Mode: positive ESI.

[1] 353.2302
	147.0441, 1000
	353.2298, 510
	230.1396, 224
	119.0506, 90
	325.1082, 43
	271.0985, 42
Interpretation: Ion formula probably C18H34NaO5+. This spectrum alone may not be enough to confirm it. It comes off at 4.3 min.

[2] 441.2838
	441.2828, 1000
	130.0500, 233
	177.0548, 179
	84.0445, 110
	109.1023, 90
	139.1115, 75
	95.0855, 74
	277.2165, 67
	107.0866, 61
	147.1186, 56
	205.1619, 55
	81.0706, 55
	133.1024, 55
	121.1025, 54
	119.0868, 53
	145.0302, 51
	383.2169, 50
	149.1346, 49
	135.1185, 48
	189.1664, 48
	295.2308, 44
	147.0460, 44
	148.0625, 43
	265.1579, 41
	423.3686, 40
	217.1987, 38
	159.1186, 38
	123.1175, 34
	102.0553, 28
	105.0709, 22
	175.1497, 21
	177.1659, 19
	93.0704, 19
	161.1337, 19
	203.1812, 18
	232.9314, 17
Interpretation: Low-mass fragments fit 130.0500 C5H8NO3+, 123.1175 C9H15+, 105.0709 C8H9+, 102.0553 C4H8NO2+, 95.0855 C7H11+, 93.0704 C7H9+, 84.0445 C4H6NO+, 81.0706 C6H9+. No confident formula. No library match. It comes off at 4.2 min.

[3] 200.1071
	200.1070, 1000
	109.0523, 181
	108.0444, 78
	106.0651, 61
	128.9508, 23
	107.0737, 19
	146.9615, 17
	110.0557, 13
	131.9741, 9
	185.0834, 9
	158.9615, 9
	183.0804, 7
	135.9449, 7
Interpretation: C13H14NO+; most likely C13H13NO as [M+H]+. No structure assigned. Class: Benzene and substituted derivatives. It comes off at 4.3 min.
Assigned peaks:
  106.0651 C7H8N+ loss of C6H6O
  107.0737 C7H9N+•
  108.0444 C6H6NO+ loss of C7H8
  109.0523 C6H7NO+•
  183.0804 C13H11O+ loss of NH3
  200.1070 C13H14NO+ (precursor)
Ranked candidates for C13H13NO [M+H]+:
  16% p-(p-Toluidino)phenol, Cc1ccc(Nc2ccc(O)cc2)cc1
  3% 4-(2-methylanilino)phenol, Cc1ccccc1Nc1ccc(O)cc1
  81% none of these

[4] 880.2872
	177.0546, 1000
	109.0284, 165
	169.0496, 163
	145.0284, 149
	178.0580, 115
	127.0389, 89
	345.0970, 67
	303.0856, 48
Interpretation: Tentatively COc1cc(C=CC(=O)OCC2OC(COC(C)=O)(OC3OC(COC(C)=O)C(O)C(OC(C)=O)C3OC(C)=O)C(OC(=O)C=Cc3ccc(O)c(OC)c3)C2O)ccc1O or a related isomer (C40H46O21, [M+NH4]+). Class: Carboxylic acids and derivatives. It comes off at 4.2 min.
Assigned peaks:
  109.0284 C6H5O2+
  127.0389 C6H7O3+
  145.0284 C9H5O2+
  169.0496 C8H9O4+
  177.0546 C10H9O3+
  303.0856 C16H15O6+
  345.0970 C18H17O7+
Ranked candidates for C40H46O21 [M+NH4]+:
  30% COc1cc(C=CC(=O)OCC2OC(COC(C)=O)(OC3OC(COC(C)=O)C(OC(C)=O)C(O)C3OC(C)=O)C(OC(=O)C=Cc3ccc(O)c(OC)c3)C2O)ccc1O
  19% COc1cc(C=CC(=O)OCC2OC(COC(C)=O)(OC3OC(COC(C)=O)C(O)C(OC(C)=O)C3OC(C)=O)C(OC(=O)C=Cc3ccc(O)c(OC)c3)C2O)ccc1O
  9% COc1cc(C=CC(=O)OCC2OC(COC(C)=O)(OC3OC(COC(C)=O)C(OC(C)=O)C(OC(C)=O)C3O)C(OC(=O)C=Cc3ccc(O)c(OC)c3)C2O)ccc1O
  42% none of these

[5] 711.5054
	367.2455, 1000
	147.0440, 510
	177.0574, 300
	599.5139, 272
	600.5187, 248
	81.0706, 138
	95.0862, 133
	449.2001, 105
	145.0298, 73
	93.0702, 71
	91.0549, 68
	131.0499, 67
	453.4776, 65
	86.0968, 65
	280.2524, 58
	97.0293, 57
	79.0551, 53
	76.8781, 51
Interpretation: Tentatively the lipid FA 19:1;O3 (C19H36O5, [2M+Na]+). This ion alone may not settle the call. It comes off at 4.3 min.
Assigned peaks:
  79.0551 C6H7+
  81.0706 C6H9+
  91.0549 C7H7+
  93.0702 C7H9+
  95.0862 C7H11+
  97.0293 C5H5O2+
  131.0499 C9H7O+
  147.0440 C9H7O2+
  367.2455 C19H36NaO5+

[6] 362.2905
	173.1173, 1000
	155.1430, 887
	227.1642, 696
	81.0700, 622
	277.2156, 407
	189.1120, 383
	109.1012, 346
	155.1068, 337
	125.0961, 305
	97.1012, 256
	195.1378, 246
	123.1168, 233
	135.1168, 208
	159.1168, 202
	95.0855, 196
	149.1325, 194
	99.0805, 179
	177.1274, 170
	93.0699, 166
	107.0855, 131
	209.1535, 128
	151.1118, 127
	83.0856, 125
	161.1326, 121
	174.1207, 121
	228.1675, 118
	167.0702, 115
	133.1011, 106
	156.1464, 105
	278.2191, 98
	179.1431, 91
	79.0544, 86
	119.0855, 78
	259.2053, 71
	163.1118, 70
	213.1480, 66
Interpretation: Tentatively the lipid FA 19:1;O3 (C19H36O5, [M+NH4]+). It comes off at 4.3 min.
Assigned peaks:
  79.0544 C6H7+
  81.0700 C6H9+
  83.0856 C6H11+
  93.0699 C7H9+
  95.0855 C7H11+
  97.1012 C7H13+
  99.0805 C6H11O+
  107.0855 C8H11+
  109.1012 C8H13+
  119.0855 C9H11+
  123.1168 C9H15+
  125.0961 C8H13O+
  133.1011 C10H13+
  135.1168 C10H15+
  149.1325 C11H17+
  151.1118 C10H15O+
  155.1068 C9H15O2+
  155.1430 C10H19O+
  159.1168 C12H15+
  161.1326 C12H17+
  163.1118 C11H15O+ loss of C8H25NO4
  167.0702 C9H11O3+ loss of C10H29NO2
  173.1173 C9H17O3+ loss of C10H23NO2
  177.1274 C12H17O+ loss of C7H23NO4
  179.1431 C12H19O+ loss of C7H21NO4
  189.1120 C9H17O4+ loss of C10H23NO
  195.1378 C12H19O2+ loss of C7H21NO3
  259.2053 C18H27O+ loss of CH13NO4
  277.2156 C18H29O2+ loss of CH11NO3

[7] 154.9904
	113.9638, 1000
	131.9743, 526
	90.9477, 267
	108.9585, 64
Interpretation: Likely inorganic or metal-containing ion. It comes off at 4.2 min.

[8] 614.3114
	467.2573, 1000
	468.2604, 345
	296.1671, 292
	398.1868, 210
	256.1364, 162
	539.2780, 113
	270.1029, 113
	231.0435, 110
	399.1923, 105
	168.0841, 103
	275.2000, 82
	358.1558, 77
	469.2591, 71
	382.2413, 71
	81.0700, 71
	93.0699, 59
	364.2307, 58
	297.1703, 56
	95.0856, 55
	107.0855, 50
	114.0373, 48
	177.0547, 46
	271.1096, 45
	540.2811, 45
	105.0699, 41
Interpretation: C29H48N3O9S+; most likely C29H47N3O9S as [M+H]+. No structure assigned. Class: Carboxylic acids and derivatives. This ion alone may not settle the call. It comes off at 4.3 min.
Assigned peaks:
  81.0700 C6H9+
  93.0699 C7H9+
  95.0856 C7H11+
  105.0699 C8H9+
  107.0855 C8H11+
  114.0373 C5H8NS+
  168.0841 C9H14NS+
  177.0547 C10H9O3+
  256.1364 C13H22NO2S+
  270.1029 C18H12N3+
  271.1096 C12H19N2O3S+
  275.2000 C18H27O2+
  296.1671 C16H26NO2S+
  364.2307 C21H34NO2S+
  467.2573 C24H39N2O5S+ loss of C5H9NO4
  539.2780 C27H43N2O7S+ loss of C2H5NO2

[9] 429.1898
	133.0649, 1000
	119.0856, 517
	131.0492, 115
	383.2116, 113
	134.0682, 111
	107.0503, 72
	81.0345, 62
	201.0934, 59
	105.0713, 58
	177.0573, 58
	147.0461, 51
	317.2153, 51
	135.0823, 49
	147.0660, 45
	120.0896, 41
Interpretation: Ion formula probably C24H29O7+. It comes off at 4.4 min.
Assigned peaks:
  119.0856 C9H11+
  131.0492 C9H7O+
  133.0649 C9H9O+
  147.0660 C6H11O4+

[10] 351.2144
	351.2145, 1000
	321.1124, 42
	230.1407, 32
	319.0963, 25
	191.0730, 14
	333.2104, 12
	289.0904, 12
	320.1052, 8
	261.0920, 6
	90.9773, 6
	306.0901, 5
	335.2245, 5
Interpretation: Ion formula probably C20H31O5+. A better scan would help confirm this. It comes off at 4.2 min.

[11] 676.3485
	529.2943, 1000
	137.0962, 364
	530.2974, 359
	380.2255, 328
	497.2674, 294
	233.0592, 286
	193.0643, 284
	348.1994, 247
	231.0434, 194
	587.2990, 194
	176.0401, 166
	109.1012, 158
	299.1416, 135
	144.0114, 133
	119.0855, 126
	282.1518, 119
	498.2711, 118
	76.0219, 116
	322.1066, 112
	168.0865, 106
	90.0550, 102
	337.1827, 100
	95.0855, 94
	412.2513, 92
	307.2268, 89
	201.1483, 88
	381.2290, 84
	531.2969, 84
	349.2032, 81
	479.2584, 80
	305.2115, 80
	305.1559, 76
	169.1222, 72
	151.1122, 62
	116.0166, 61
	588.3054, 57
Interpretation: Ion formula probably C31H54N3O11S+. It comes off at 4.3 min.
Assigned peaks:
  76.0219 C2H6NS+
  90.0550 C3H8NO2+
  95.0855 C7H11+
  109.1012 C8H13+
  116.0166 C4H6NOS+
  119.0855 C9H11+
  137.0962 C9H13O+
  144.0114 C5H6NO2S+
  151.1122 C10H15O+
  168.0865 C5H14NO5+
  169.1222 C10H17O2+
  176.0401 C9H8N2S+•
  201.1483 C11H21O3+
  282.1518 C15H24NO2S+
  305.2115 C19H29O3+
  307.2268 C19H31O3+
  337.1827 C19H29O3S+
  348.1994 C20H30NO2S+
  380.2255 C21H34NO3S+
  412.2513 C22H38NO4S+
  529.2943 C26H45N2O7S+ loss of C5H9NO4
  587.2990 C28H47N2O9S+ loss of C3H7NO2

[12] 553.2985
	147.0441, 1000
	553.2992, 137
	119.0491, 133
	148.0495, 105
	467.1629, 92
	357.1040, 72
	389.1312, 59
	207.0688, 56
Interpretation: C27H46NaO10+; most likely C27H46O10 as [M+Na]+. No structure assigned. This ion alone may not settle the call. It comes off at 4.3 min.
Assigned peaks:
  119.0491 C8H7O+
  147.0441 C9H7O2+
  553.2992 C27H46NaO10+ (precursor)

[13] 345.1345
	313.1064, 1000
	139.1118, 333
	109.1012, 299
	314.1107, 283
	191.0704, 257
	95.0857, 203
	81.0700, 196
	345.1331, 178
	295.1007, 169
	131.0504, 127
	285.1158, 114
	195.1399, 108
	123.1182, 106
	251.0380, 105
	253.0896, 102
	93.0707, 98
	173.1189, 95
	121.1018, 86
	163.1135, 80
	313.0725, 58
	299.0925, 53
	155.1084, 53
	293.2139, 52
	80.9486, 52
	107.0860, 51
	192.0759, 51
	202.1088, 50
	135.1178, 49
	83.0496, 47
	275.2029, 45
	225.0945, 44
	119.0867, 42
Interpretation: Ion formula probably C19H21O6+. It comes off at 4.4 min.
Assigned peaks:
  81.0700 C6H9+
  83.0496 C5H7O+
  93.0707 C7H9+
  95.0857 C7H11+
  107.0860 C8H11+
  109.1012 C8H13+
  121.1018 C9H13+
  135.1178 C10H15+
  139.1118 C9H15O+
  191.0704 C11H11O3+ loss of C8H10O3
  299.0925 C17H15O5+ loss of C2H6O
  313.1064 C18H17O5+ loss of CH4O
  345.1331 C19H21O6+ (precursor)

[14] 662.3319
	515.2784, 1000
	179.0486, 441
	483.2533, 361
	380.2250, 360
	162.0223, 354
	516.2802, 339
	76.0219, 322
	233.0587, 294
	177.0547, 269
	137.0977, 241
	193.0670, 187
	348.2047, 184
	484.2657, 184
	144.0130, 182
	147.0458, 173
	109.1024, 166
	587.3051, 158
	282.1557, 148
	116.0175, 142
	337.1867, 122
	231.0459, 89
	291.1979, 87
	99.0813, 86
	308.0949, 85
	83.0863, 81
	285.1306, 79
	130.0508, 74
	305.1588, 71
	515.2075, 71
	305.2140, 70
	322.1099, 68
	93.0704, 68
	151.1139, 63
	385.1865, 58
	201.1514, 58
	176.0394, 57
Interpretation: Ion formula probably C30H52N3O11S+. It comes off at 4.2 min.
Assigned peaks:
  76.0219 C2H6NS+
  83.0863 C6H11+
  93.0704 C7H9+
  99.0813 C6H11O+
  130.0508 C5H8NO3+
  144.0130 CH6NO7+
  162.0223 C5H8NO3S+
  177.0547 C10H9O3+
  193.0670 C9H11N3S+•
  231.0459 C4H11N2O9+
  282.1557 C11H24NO7+
  291.1979 C15H31O3S+
  305.2140 C16H33O3S+
  337.1867 C15H29O8+
  348.2047 C19H28N2O4+•
  380.2250 C21H34NO3S+
  385.1865 C19H29O8+

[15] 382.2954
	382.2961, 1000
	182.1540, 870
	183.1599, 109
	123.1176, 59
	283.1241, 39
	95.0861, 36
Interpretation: Ion formula probably C22H40NO4+. A better scan would help confirm this. It comes off at 4.2 min.
Assigned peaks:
  95.0861 C7H11+
  123.1176 C9H15+
  182.1540 C11H20NO+
  382.2961 C22H40NO4+ (precursor)

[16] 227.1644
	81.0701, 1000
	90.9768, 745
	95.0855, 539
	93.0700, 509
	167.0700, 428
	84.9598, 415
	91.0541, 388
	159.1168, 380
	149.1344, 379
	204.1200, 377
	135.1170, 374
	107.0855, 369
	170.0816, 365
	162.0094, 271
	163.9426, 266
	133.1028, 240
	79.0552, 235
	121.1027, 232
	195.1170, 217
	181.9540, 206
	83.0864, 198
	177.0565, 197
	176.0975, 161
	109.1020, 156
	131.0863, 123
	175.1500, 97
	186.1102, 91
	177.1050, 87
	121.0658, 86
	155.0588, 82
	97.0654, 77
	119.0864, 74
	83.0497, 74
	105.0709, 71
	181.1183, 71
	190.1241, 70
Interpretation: Ion formula probably C13H23O3+. A better scan would help confirm this. Much of the strong signal is not assigned to this ion. It comes off at 4.4 min.

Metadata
Sample origin: Zea mays
Acquired on: Q-Exactive
Preparation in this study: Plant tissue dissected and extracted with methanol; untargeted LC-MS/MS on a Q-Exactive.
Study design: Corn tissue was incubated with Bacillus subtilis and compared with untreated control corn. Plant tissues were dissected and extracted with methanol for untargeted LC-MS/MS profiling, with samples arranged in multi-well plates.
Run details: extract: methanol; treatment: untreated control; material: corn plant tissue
Study: Corn-Bacillus Interaction V
